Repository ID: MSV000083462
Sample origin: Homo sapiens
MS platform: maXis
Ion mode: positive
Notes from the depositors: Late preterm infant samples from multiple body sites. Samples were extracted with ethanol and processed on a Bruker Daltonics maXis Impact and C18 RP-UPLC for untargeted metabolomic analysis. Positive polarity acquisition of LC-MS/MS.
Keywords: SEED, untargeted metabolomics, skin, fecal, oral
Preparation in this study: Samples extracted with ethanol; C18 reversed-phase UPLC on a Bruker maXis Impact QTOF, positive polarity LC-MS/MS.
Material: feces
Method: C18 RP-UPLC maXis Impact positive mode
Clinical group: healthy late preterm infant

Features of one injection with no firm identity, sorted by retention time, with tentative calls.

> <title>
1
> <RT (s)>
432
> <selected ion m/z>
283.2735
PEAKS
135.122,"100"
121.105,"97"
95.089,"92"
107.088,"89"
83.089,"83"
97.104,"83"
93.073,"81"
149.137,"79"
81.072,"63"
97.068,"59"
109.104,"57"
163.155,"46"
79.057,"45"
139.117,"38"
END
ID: No formula scored well. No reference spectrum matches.

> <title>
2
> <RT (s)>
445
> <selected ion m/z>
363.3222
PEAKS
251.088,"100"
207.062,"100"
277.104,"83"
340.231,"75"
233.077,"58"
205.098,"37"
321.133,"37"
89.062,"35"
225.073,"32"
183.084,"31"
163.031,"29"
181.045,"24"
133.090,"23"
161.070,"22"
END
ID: Tentative composition C22H44NaO2+. This ion alone may not settle the call.

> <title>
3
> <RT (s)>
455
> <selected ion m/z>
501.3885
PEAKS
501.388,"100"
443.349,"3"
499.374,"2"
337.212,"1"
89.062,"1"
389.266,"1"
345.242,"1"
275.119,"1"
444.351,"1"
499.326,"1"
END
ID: Tentative formulas, best first: C27H53N2O6+ 0.37. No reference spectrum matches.

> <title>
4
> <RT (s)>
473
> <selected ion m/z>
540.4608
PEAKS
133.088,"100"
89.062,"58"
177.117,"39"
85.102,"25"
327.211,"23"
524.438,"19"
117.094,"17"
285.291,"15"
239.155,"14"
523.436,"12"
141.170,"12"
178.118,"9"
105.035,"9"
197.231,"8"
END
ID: Tentative composition C32H62NO5+. This scan alone may not settle the call. Some main peaks are unassigned, so the spectrum may be mixed.

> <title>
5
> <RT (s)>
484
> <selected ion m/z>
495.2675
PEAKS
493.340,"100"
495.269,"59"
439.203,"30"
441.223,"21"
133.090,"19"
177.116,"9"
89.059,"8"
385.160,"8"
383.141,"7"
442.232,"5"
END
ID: Precursor loses C4H8 to 439.203. Low-mass fragments fit 89.059 C4H9O2+. No formula scored well. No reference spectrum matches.

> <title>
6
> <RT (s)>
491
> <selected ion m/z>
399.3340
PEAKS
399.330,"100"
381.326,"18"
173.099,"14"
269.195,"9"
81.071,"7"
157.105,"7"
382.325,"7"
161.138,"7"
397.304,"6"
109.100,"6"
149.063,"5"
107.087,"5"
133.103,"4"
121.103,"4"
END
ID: Low-mass fragments fit 109.100 C8H13+. No formula scored well. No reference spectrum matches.

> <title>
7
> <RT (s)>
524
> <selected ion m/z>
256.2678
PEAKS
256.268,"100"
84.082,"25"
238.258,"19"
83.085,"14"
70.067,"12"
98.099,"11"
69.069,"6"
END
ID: Precursor loses H2O to 238.258. No formula scored well. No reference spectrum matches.

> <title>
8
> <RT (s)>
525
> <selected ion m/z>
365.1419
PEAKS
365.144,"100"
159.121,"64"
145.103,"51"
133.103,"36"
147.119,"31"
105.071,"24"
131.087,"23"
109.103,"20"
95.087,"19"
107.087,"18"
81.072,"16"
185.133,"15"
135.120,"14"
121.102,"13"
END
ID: Low-mass fragments fit 121.102 C9H13+. No formula scored well. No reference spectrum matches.

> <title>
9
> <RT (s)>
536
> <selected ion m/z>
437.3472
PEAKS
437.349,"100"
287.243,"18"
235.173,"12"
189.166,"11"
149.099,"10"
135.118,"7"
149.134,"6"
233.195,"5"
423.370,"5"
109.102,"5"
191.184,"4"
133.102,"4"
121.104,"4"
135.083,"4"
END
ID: Low-mass fragments fit 133.102 C10H13+, 109.102 C8H13+. No formula scored well. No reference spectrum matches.

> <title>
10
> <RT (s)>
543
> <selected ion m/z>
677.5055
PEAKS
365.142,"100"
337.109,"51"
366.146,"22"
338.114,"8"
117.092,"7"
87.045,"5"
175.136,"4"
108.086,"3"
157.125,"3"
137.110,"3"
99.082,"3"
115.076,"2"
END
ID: Tentative composition C37H70N2NaO7+. This scan alone may not settle the call.

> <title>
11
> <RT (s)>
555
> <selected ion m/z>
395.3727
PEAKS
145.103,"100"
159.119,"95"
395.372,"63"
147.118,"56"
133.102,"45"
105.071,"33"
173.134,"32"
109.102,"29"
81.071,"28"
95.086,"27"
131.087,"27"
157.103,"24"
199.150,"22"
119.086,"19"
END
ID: Low-mass fragments fit 119.086 C9H11+, 109.102 C8H13+. No formula scored well. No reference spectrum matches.

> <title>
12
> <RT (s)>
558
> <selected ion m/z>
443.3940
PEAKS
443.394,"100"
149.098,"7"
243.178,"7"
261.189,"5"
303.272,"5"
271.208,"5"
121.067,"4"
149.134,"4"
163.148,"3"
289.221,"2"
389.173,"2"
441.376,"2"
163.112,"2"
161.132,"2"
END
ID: Low-mass fragments fit 163.148 C12H19+, 161.132 C12H17+. No formula scored well. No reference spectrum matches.

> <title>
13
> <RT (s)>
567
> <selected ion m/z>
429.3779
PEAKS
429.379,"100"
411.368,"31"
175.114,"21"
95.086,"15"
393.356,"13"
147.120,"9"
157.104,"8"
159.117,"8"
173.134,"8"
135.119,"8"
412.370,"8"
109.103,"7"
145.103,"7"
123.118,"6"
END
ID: Precursor loses H2O to 411.368, 2 H2O to 393.356. Low-mass fragments fit 95.086 C7H11+. No formula scored well. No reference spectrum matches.

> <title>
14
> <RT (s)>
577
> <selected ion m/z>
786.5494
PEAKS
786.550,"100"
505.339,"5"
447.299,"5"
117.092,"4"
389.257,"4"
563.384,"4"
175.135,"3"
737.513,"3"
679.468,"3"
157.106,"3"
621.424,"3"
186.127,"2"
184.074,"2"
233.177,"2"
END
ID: Low-mass fragments fit 117.092 C6H13O2+. No formula scored well. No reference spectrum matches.

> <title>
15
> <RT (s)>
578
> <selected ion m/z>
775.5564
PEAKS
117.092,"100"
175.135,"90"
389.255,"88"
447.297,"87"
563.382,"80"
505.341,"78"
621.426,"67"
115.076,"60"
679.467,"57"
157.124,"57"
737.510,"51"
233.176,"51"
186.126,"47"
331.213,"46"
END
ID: Low-mass fragments fit 115.076 C6H11O2+. No formula scored well. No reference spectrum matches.
